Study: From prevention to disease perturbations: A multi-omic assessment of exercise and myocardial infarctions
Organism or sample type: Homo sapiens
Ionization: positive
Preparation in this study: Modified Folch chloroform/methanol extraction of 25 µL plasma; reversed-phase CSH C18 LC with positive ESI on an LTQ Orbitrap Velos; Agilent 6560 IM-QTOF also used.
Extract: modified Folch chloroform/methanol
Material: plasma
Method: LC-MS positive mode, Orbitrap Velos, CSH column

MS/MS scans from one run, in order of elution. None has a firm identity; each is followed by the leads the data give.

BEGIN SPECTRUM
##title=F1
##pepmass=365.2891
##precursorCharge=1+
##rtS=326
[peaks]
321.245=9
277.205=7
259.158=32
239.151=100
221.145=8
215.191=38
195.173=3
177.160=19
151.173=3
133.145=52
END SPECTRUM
Ion formula C19H41O6+; adduct and structure open. A better scan would help confirm this. Much of the strong signal is not assigned to this ion.

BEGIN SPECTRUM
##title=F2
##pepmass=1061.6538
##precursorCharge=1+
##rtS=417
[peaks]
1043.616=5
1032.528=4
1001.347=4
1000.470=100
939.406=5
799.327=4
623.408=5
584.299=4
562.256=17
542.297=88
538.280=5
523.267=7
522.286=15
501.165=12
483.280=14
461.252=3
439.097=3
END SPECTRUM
Ion formula C52H100N2NaO14P2+; adduct and structure open. Another ion of the same compound would help confirm this. Much of the strong signal is not assigned to this ion.

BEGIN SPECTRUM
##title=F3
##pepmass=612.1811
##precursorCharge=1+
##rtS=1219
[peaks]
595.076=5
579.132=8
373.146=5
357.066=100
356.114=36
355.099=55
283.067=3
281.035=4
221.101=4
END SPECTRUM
Ranked ion formulas (unconfirmed): C29H30N3O12+ 0.16.
